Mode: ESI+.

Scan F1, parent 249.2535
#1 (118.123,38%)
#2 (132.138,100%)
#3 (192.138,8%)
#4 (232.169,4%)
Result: Fragments with one fitting formula: 132.138 C7H18NO+, 118.123 C6H16NO+. Eluted at 4734 s.

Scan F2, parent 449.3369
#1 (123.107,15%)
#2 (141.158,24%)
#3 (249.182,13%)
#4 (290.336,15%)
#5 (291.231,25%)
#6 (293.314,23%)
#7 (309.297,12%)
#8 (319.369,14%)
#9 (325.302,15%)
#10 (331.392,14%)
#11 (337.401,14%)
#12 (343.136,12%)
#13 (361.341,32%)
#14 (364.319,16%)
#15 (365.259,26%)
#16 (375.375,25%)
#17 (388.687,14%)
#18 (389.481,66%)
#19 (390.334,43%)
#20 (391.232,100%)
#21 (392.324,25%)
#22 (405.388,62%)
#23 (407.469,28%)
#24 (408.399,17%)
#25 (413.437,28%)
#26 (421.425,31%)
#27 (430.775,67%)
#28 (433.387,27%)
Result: Best ion formula, uncertain: C26H45N2O4+. A better scan would help confirm this. Eluted at 4739 s.

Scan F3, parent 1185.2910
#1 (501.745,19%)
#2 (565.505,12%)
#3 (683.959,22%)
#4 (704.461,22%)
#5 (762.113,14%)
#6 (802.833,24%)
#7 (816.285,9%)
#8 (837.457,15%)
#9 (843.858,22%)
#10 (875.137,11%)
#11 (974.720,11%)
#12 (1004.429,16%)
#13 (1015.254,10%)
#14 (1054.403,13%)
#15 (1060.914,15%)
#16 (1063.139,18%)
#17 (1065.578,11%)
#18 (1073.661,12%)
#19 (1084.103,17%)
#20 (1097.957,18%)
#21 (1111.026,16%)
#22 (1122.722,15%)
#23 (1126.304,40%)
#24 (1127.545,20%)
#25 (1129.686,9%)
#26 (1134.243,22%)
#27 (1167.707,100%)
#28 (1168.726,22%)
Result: Best ion formula, uncertain: C54H57O30+. Eluted at 4697 s.

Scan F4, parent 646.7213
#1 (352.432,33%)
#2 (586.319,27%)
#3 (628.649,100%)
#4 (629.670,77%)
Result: Best ion formula, uncertain: C45H92N+. A better scan would help confirm this. Eluted at 4693 s.

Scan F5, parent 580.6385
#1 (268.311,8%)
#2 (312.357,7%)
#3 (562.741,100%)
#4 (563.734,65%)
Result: Best ion formula, uncertain: C39H82NO+. Eluted at 4735 s.

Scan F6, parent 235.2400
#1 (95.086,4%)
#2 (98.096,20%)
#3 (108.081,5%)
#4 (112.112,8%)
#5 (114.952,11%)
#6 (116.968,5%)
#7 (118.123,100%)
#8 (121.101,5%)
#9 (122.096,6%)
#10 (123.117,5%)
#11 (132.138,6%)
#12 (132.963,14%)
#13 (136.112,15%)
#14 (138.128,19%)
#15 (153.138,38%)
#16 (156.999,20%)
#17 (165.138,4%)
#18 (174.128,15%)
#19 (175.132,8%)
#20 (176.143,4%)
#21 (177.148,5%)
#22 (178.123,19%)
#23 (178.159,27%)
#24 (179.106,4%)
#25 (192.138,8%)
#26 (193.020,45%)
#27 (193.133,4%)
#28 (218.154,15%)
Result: The ion at 118.123 would be the monomer if this is a proton-bound dimer. Fragments with one fitting formula: 118.123 C6H16NO+. Eluted at 4682 s.

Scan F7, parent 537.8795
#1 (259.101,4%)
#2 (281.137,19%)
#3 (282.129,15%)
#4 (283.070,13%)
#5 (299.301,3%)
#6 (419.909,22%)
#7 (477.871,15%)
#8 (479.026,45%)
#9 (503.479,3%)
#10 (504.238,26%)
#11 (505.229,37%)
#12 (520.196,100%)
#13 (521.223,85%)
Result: Likely inorganic or metal-containing ion. A better scan would help confirm this. Confidence 0.78. Eluted at 4729 s.

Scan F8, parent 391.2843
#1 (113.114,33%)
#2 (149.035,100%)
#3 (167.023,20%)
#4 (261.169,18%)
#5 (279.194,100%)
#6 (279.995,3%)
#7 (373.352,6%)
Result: C24H39O4+; most likely C24H38O4 as [M+H]+. No structure assigned. Some main peaks are unassigned, so the spectrum may be mixed. Eluted at 4706 s.

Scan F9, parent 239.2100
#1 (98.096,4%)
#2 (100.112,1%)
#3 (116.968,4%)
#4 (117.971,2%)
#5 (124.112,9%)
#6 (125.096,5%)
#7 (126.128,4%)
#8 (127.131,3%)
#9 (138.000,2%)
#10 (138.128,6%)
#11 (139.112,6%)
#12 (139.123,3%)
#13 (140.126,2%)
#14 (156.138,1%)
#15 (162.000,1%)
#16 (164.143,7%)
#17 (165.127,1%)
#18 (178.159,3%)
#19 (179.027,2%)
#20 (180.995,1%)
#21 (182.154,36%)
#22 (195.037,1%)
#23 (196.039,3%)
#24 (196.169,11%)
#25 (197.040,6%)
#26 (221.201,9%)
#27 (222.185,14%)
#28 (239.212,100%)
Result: C14H27N2O+; most likely C14H26N2O as [M+H]+. No structure assigned. Confidence 0.71. Eluted at 4686 s.
Peak assignments: 98.096: C6H12N+; 124.112: C8H14N+; 125.096: C8H13O+; 126.128: C8H16N+; 138.128: C9H16N+; 139.112: C9H15O+; 139.123: C8H15N2+; 164.143: C11H18N+ loss of C3H9NO; 178.159: C12H20N+ loss of C2H7NO; 182.154: C11H20NO+ loss of C3H7N; 196.169: C12H22NO+ loss of C2H5N; 221.201: C14H25N2+ loss of H2O; 222.185: C14H24NO+ loss of NH3; 239.212: C14H27N2O+ (precursor)

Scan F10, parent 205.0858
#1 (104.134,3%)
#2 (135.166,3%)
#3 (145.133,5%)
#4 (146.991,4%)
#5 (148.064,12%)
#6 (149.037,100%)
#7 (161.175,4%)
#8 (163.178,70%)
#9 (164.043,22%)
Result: C12H13O3+; most likely C12H12O3 as [M+H]+. No structure assigned. Some main peaks are unassigned, so the spectrum may be mixed. Eluted at 4734 s.

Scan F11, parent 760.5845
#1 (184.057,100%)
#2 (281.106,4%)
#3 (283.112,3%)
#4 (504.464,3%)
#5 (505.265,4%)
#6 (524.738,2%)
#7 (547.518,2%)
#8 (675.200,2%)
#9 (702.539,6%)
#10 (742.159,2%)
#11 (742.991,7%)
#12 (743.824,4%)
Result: Best ion formula, uncertain: C42H83NO8P+. Eluted at 4742 s.

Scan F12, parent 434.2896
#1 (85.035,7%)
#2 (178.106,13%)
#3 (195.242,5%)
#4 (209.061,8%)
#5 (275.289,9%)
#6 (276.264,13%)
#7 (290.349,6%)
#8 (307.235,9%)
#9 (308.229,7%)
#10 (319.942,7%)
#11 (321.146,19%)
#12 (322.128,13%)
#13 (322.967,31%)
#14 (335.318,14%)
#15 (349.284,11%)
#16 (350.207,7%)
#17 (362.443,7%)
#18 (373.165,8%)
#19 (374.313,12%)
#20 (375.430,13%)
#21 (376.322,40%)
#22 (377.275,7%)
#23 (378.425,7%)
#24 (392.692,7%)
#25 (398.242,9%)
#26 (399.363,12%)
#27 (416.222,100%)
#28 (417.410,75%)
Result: Best ion formula, uncertain: C25H40NO5+. Some main peaks are unassigned, so the spectrum may be mixed. Eluted at 4695 s.

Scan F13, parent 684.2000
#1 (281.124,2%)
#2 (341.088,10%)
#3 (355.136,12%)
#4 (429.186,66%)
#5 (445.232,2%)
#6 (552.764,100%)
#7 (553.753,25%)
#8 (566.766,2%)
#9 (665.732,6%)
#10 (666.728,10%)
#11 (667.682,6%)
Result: Likely siloxane background ion. A better scan would help confirm this. Confidence 0.93. Eluted at 4724 s.

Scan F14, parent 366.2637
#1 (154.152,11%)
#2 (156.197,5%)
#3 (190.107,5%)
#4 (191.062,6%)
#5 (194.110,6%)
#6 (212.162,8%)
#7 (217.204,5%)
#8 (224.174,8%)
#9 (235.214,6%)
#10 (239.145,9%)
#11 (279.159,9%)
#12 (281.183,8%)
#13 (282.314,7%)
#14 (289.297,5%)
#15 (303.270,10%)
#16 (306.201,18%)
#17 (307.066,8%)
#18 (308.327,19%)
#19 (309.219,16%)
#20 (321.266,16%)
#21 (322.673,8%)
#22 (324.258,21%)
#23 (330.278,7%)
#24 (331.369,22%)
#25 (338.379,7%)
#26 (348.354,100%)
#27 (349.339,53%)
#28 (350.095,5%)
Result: Best ion formula, uncertain: C21H36NO4+. A better scan would help confirm this. Some main peaks are unassigned, so the spectrum may be mixed. Eluted at 4700 s.

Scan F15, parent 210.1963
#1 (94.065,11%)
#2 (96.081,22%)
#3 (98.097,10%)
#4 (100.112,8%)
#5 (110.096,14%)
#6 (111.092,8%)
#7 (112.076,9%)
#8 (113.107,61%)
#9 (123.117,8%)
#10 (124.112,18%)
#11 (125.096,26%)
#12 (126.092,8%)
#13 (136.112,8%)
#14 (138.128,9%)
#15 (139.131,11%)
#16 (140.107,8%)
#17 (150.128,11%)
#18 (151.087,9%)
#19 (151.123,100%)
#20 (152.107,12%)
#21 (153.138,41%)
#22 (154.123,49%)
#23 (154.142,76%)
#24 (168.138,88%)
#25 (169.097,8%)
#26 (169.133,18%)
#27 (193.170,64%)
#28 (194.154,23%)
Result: C12H24N3+; most likely C12H23N3 as [M+H]+. No structure assigned. A better scan would help confirm this. Confidence 0.79. Eluted at 4735 s.
Peak assignments: 94.065: C6H8N+; 96.081: C6H10N+; 98.097: C6H12N+; 100.112: C6H14N+; 110.096: C7H12N+; 111.092: C6H11N2+ loss of C6H13N; 113.107: C6H13N2+ loss of C6H11N; 123.117: C9H15+ loss of C3H9N3; 124.112: C8H14N+ loss of C4H10N2; 136.112: C9H14N+ loss of C3H10N2; 138.128: C9H16N+ loss of C3H8N2; 150.128: C10H16N+ loss of C2H8N2; 151.123: C9H15N2+ loss of C3H9N; 153.138: C9H17N2+ loss of C3H7N; 193.170: C12H21N2+ loss of NH3

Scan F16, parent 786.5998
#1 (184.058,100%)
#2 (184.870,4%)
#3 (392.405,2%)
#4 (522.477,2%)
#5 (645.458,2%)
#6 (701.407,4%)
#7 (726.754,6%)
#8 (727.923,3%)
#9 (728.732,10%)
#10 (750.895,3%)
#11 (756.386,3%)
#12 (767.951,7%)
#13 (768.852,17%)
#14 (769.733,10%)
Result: Best ion formula, uncertain: C44H85NO8P+. Eluted at 4713 s.

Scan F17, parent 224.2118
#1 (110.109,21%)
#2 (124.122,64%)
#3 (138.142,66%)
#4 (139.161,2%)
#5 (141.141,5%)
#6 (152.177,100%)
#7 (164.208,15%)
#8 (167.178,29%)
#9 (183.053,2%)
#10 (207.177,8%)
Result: Ion formula C13H26N3+; adduct and structure open. A better scan would help confirm this. Some main peaks are unassigned, so the spectrum may be mixed. Eluted at 4688 s.

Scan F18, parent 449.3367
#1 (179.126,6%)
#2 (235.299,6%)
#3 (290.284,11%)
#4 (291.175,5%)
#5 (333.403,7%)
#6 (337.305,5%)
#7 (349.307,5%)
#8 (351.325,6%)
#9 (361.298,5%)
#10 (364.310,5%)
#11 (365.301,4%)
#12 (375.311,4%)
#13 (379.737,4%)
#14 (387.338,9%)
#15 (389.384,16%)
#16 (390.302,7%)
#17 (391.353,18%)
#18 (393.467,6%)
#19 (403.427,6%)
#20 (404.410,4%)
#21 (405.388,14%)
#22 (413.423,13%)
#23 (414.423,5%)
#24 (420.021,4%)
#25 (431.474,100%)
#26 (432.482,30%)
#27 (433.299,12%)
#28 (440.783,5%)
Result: Best ion formula, uncertain: C26H45N2O4+. A better scan would help confirm this. Some main peaks are unassigned, so the spectrum may be mixed. Eluted at 4680 s.

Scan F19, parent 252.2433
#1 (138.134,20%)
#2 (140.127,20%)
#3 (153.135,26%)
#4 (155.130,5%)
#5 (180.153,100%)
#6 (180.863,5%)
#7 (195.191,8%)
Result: Ion formula C15H30N3+; adduct and structure open. A better scan would help confirm this. Some main peaks are unassigned, so the spectrum may be mixed. Eluted at 4712 s.

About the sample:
Source: Homo sapiens
Acquired on: LTQ Orbitrap Velos
This injection: time: 0 h; method: lipidomics LC-MS/MS positive mode, HSS T3 column, LTQ Orbitrap Velos; treatment: icMERS-CoV infection; material: primary human airway epithelial cells
Title: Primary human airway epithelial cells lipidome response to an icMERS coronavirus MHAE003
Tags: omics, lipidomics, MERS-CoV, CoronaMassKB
